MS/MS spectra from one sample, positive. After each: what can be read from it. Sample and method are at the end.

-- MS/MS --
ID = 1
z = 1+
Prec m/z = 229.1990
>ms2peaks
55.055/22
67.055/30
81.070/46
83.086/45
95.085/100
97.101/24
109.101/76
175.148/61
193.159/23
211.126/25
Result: Ion formula C13H26NO2+; adduct and structure open. What was isolated is the M+1 isotope of that ion. tR 492 s.

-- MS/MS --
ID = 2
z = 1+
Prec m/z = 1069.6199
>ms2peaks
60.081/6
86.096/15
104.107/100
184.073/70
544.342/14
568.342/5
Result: Small ions: 104.107 C5H14NO+, 86.096 C5H12N+, 60.081 C3H10N+. No formula scored well. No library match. tR 364 s.

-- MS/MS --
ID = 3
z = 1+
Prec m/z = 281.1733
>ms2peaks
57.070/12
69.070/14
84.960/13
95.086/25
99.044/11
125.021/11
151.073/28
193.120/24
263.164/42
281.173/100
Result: Precursor loses H2O to 263.164. Small ions: 99.044 C5H7O2+, 95.086 C7H11+, 69.070 C5H9+, 57.070 C4H9+. No formula scored well. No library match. tR 298 s.

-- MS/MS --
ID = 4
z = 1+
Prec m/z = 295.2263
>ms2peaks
57.070/88 [C4H9+]
71.086/53 [C5H11+]
81.070/82 [C6H9+]
95.086/93 [C7H11+]
109.101/57 [C8H13+]
213.956/100
226.940/54
269.982/60
277.216/62 [C18H29O2+]
295.228/58 [C18H31O3+ (precursor)]
Result: Ion formula C18H31O3+; adduct and structure open. Possibly formed in the source. tR 372 s.

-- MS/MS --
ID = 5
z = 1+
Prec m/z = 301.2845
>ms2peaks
58.066/9 [C3H8N+]
69.070/8 [C5H9+]
81.070/17 [C6H9+]
93.070/8 [C7H9+]
95.086/21 [C7H11+]
109.101/15 [C8H13+]
121.101/8 [C9H13+]
165.164/23 [C12H21+]
189.164/8
240.232/100 [C15H30NO+]
Result: C17H37N2O2+; most likely C17H36N2O2 as [M+H]+. No structure assigned. tR 304 s.

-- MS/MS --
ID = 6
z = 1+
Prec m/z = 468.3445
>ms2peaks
57.070/53 [C4H9+]
62.060/55 [C2H8NO+]
71.086/64 [C5H11+]
75.044/29 [C3H7O2+]
85.101/39 [C6H13+]
89.060/100
133.086/59
177.112/20
295.319/35
313.330/22
Result: A weak lead: LPE O-18:0, C23H50NO6P, [M+H]+. tR 420 s.

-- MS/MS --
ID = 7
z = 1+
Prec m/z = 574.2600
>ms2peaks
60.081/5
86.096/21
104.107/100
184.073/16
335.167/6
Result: Small ions: 104.107 C5H14NO+, 86.096 C5H12N+. No formula scored well. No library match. tR 363 s.

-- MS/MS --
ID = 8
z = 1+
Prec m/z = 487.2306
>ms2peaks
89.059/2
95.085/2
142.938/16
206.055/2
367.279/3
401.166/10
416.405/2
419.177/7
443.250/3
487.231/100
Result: Small ions: 95.085 C7H11+, 89.059 C4H9O2+. No formula scored well. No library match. tR 395 s.

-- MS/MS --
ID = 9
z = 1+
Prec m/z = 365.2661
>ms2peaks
67.054/6 [C5H7+]
81.070/14 [C6H9+]
83.086/4 [C6H11+]
95.085/16 [C7H11+]
109.101/7 [C8H13+]
112.076/4
123.116/4 [C9H15+]
148.081/3
248.167/4
365.266/100 [C20H38NaO4+ (precursor)]
Result: Ion formula probably C20H38NaO4+. Another ion of the same compound would help confirm this. tR 457 s.

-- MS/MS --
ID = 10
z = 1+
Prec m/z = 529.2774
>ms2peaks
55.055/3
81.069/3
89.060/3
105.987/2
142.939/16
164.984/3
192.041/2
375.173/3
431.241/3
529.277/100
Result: Small ions: 89.060 C4H9O2+, 81.069 C6H9+, 55.055 C4H7+. No formula scored well. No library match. tR 478 s.

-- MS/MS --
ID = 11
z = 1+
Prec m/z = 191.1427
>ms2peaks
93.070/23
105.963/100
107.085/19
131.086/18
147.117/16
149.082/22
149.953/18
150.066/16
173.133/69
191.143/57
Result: Ion formula probably C13H19O+. tR 492 s.

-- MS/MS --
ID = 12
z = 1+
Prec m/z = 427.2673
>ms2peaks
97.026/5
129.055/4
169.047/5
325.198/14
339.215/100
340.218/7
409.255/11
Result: Formula candidates: C21H40NaO7+ (score 0.46, explains 71%). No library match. tR 338 s.

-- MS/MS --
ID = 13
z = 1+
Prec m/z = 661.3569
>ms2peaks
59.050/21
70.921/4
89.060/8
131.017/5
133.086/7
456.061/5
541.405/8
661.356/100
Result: Small ions: 133.086 C6H13O3+, 89.060 C4H9O2+, 59.050 C3H7O+. No formula scored well. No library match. tR 489 s.

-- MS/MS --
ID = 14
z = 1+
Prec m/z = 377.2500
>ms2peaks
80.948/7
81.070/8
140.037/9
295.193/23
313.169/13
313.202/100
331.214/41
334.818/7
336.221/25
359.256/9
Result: Small ions: 81.070 C6H9+. No formula scored well. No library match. tR 369 s.

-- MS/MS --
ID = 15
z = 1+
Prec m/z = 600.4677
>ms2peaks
57.070/23 [C4H9+]
59.050/10 [C3H7O+]
71.086/18 [C5H11+]
81.070/9 [C6H9+]
85.101/13 [C6H13+]
89.060/45 [C4H9O2+]
98.984/12
133.086/26 [C6H13O3+]
155.010/22
341.305/100
Result: [M+NH4]+ of C30H62O10; probably Polidocanol, CCCCCCCCCCCCOCCOCCOCCOCCOCCOCCOCCOCCOCCO or a near isomer. Likely class: Organooxygen compounds. tR 404 s.
Possible structures for C30H62O10 [M+NH4]+ (probability): Polidocanol, CCCCCCCCCCCCOCCOCCOCCOCCOCCOCCOCCOCCOCCO, p=0.73 | CCCCCCCCCCCCC(O)COCCOCCOCCOCCOCCOCCOCCOCCO, p=0.03 | something else, p=0.24

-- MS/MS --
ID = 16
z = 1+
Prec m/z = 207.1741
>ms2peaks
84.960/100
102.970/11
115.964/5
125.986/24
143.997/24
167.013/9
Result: Ion formula C14H23O+; adduct and structure open. Another ion of the same compound would help confirm this. Some main peaks are unassigned, so the spectrum may be mixed. tR 311 s.

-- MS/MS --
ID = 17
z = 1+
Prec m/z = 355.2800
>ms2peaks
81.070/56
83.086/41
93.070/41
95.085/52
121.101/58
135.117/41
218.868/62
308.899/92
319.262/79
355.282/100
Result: Small ions: 135.117 C10H15+, 121.101 C9H13+, 95.085 C7H11+, 93.070 C7H9+, 83.086 C6H11+, 81.070 C6H9+. No formula scored well. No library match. tR 440 s.

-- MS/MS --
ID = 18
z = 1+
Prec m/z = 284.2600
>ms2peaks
57.070/20 [C4H9+]
67.054/10 [C5H7+]
69.070/11 [C5H9+]
71.086/15 [C5H11+]
81.070/22 [C6H9+]
85.101/14 [C6H13+]
95.085/36 [C7H11+]
109.101/18 [C8H13+]
242.284/12
284.258/100 [C17H34NO2+ (precursor)]
Result: Ion formula probably C17H34NO2+. tR 393 s.

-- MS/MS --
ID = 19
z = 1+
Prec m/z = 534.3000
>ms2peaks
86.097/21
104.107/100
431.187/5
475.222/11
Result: Small ions: 104.107 C5H14NO+, 86.097 C5H12N+. No formula scored well. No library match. tR 375 s.

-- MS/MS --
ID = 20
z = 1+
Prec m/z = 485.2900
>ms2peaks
91.054/14 [C7H7+ benzyl/tropylium]
129.054/4 [C6H9O3+]
133.101/100 [C10H13+]
317.180/6
Result: Likely CCCc1ccc(C2OC(C(O)CO)C3OC(c4ccc(CCC)cc4)OC(CCC)C3O2)cc1 (C29H40O6, [M+H]+). Likely class: Benzene and substituted derivatives. tR 450 s.
Possible structures for C29H40O6 [M+H]+ (probability): CCCc1ccc(C2OC(C(O)CO)C3OC(c4ccc(CCC)cc4)OC(CCC)C3O2)cc1, p=0.85 | something else, p=0.15

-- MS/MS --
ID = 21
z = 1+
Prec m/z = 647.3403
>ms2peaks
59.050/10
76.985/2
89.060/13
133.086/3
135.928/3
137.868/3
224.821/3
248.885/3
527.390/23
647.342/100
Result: Small ions: 133.086 C6H13O3+, 89.060 C4H9O2+, 59.050 C3H7O+. No formula scored well. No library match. tR 456 s.

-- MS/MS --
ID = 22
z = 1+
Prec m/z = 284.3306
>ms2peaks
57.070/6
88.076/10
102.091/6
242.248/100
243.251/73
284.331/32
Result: Ion formula C19H42N+; adduct and structure open. A better scan would help confirm this. Some main peaks are unassigned, so the spectrum may be mixed. tR 432 s.

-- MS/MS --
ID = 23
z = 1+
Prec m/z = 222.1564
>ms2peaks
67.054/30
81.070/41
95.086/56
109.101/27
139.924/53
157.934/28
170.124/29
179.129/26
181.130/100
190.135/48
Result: Small ions: 109.101 C8H13+, 95.086 C7H11+, 81.070 C6H9+, 67.054 C5H7+. No formula scored well. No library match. tR 473 s.

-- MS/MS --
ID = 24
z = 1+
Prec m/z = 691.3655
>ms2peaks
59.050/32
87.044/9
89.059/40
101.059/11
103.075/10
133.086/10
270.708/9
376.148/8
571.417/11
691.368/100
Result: Formula candidates: C35H56NaO12+ (score 0.52, explains 77%). Top candidate: [M+Na]+ of C35H56O12. If C35H56NaO12+: fragments: 133.086 C6H13O3+, 103.075 C5H11O2+, 101.059 C5H9O2+, 89.059 C4H9O2+, 87.044 C4H7O2+, 59.050 C3H7O+. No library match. tR 457 s.

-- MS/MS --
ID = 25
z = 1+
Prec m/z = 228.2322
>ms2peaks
55.055/8 [C4H7+]
69.070/7 [C5H9+]
81.070/25 [C6H9+]
83.086/10 [C6H11+]
95.086/40 [C7H11+]
109.101/30 [C8H13+]
121.101/9 [C9H13+]
147.116/22
175.149/11
228.232/100 [C14H30NO+ (precursor)]
Result: C14H30NO+; most likely C14H29NO as [M+H]+. No structure assigned. tR 299 s.

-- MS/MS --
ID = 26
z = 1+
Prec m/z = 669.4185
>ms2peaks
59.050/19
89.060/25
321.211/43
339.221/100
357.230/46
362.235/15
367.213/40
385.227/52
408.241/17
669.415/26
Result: Small ions: 89.060 C4H9O2+, 59.050 C3H7O+. No formula scored well. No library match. tR 416 s.

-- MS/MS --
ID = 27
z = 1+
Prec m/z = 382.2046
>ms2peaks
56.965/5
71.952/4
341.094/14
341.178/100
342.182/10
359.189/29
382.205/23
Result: Formula candidates: C20H32NO4S+ (score 0.11, explains 30%). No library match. tR 397 s.

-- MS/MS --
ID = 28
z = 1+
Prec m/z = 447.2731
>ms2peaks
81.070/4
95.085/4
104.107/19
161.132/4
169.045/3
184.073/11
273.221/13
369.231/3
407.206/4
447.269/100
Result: Small ions: 161.132 C12H17+, 104.107 C5H14NO+, 95.085 C7H11+, 81.070 C6H9+. No formula scored well. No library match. tR 415 s.

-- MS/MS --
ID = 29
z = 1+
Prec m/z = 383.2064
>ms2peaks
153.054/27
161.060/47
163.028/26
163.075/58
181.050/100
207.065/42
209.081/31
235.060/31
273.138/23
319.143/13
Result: No formula scored well. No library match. tR 323 s.

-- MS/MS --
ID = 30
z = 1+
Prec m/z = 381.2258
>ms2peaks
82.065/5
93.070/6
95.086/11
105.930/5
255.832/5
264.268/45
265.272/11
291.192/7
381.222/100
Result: Small ions: 95.086 C7H11+, 93.070 C7H9+, 82.065 C5H8N+. No formula scored well. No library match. tR 349 s.

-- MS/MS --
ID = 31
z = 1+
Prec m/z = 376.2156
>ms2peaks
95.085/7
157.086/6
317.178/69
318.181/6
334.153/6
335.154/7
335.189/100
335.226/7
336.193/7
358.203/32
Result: Small ions: 157.086 C8H13O3+, 95.085 C7H11+. No formula scored well. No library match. tR 382 s.

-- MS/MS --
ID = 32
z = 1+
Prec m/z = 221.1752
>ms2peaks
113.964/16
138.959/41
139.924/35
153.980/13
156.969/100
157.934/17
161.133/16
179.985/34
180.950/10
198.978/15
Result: No formula scored well. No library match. tR 493 s.

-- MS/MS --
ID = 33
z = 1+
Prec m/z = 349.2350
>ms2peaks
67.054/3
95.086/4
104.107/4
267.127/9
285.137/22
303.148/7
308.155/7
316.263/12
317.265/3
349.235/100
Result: Ion formula C19H34NaO4+; adduct and structure open. Another ion of the same compound would help confirm this. tR 359 s.

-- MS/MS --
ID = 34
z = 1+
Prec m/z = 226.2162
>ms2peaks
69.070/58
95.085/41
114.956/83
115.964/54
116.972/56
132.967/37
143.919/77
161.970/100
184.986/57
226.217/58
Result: Ion formula C14H28NO+; adduct and structure open. Some main peaks are unassigned, so the spectrum may be mixed. tR 446 s.

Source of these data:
Organism or sample type: Mus musculus
MS platform: Q Exactive
Material: serum
Strain: C57BL/6N
Extract: methanol-water (4:1)
Treatment: control (no sleep deprivation)
Method: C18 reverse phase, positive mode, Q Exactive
Health: healthy
Data set: ONR Primary - plasma
